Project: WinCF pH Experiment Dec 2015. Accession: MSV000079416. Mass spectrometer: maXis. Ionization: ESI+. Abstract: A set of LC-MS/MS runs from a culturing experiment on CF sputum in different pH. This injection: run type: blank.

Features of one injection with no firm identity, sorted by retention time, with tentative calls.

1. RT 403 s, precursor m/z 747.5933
618.628 [8%]  606.558 [16%] [C35H77NO4P+]  605.637 [10%]  603.535 [13%]  290.948 [9%]  217.191 [9%] [C11H25N2O2+]  185.072 [16%]  184.072 [100%]  138.052 [10%]  125.001 [9%]
Best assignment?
Ion formula probably C41H84N2O7P+.

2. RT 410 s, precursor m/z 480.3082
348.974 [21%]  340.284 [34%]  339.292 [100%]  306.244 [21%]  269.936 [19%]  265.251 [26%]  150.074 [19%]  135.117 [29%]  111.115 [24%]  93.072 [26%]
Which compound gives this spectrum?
The ion is C23H47NO7P+. This scan alone may not settle the call.

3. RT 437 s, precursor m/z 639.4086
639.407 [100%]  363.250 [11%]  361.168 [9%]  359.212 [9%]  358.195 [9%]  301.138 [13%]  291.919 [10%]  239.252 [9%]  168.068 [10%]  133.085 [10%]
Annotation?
Ion formula probably C33H60NaO10+. Another ion of the same compound would help confirm this.

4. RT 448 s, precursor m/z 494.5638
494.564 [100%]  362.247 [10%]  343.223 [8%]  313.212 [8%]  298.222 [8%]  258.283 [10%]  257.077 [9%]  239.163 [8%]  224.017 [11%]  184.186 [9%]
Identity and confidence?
Ion formula probably C34H72N+. This scan alone may not settle the call.

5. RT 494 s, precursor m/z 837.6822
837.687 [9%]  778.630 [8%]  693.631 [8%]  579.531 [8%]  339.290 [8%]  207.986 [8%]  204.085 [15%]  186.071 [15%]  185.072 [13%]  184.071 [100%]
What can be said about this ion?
Tentatively the lipid SM 44:4;O2 (C49H93N2O6P, [M+H]+).

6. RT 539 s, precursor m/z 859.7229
796.533 [11%]  495.578 [13%]  494.570 [15%]  283.023 [18%]  204.080 [11%] [C15H10N+]  185.078 [27%]  184.072 [100%]  159.074 [10%]  127.144 [10%]  126.059 [12%]
What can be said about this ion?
Ion formula probably C49H100N2O7P+.

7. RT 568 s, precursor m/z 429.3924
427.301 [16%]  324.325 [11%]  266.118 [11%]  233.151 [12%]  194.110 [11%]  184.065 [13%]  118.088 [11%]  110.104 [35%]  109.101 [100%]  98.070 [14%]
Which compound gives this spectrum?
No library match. No confident formula. Low-mass fragments fit 109.101 C8H13+.

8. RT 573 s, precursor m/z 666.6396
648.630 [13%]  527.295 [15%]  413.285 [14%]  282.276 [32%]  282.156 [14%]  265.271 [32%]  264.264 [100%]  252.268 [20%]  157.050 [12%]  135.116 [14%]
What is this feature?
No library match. No confident formula. Precursor loses H2O to 648.630. Low-mass fragments fit 135.116 C10H15+.

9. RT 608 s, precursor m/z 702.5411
438.488 [14%]  438.292 [15%]  364.258 [23%] [C18H39NO4P+]  341.313 [14%]  340.289 [22%]  339.287 [100%] [C21H39O3+]  286.306 [13%]  279.268 [19%] [C19H35O+]  265.252 [35%] [C18H33O+]  184.074 [25%]
Annotation?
Ion formula probably C39H77NO7P+.

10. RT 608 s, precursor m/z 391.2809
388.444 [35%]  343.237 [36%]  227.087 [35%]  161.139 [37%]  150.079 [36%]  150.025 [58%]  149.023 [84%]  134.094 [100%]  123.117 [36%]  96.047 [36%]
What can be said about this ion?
Ion formula probably C24H39O4+. Some main peaks are unassigned, so the spectrum may be mixed.

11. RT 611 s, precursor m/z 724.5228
682.481 [19%] [C36H70NNaO7P+]  681.479 [30%] [C37H71NaO7P+]  605.545 [21%] [C37H74NaO4+]  561.537 [18%]  339.282 [35%]  286.307 [26%]  247.257 [17%]  184.071 [100%]  164.009 [42%]  120.966 [23%]
What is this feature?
Ion formula probably C39H76NNaO7P+. Another ion of the same compound would help confirm this.

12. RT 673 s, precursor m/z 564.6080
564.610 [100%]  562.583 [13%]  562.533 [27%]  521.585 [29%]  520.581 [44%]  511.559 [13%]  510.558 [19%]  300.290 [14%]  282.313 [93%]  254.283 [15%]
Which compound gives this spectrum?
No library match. Candidate ion formulas, none certain: C38H78NO+ (score 0.24, explains 52%).

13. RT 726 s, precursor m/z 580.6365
580.634 [18%] [C39H82NO+ precursor]  521.579 [23%]  520.583 [35%] [C36H74N+]  492.550 [33%] [C34H70N+]  296.330 [18%] [C20H42N+]  284.290 [22%]  283.317 [37%]  282.313 [100%] [C19H40N+]  255.287 [30%]  254.283 [90%] [C17H36N+]
Annotation?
Ion formula probably C39H82NO+.

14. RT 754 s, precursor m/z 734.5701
732.841 [9%]  671.627 [10%]  494.568 [18%]  377.266 [9%] [C23H37O4+]  339.282 [9%]  286.312 [10%]  252.872 [8%]  196.089 [8%]  184.073 [100%]  111.117 [9%] [C8H15+]
Identity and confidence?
Ion formula probably C40H81NO8P+.

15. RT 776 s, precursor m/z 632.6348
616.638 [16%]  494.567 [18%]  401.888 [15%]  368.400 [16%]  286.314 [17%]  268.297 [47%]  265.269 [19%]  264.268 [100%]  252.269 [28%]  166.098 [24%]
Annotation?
Ion formula probably C42H82NO2+. This scan alone may not settle the call.

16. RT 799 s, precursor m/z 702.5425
605.553 [16%]  364.266 [35%]  340.294 [19%]  339.286 [100%] [C21H39O3+]  313.274 [16%] [C19H37O3+]  279.269 [20%] [C19H35O+]  184.069 [28%]  182.219 [11%]  155.011 [13%]  97.103 [11%]
Which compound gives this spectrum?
Ion C39H77NO7P+, likely [M+NH4]+ of C39H73O7P; structure open.
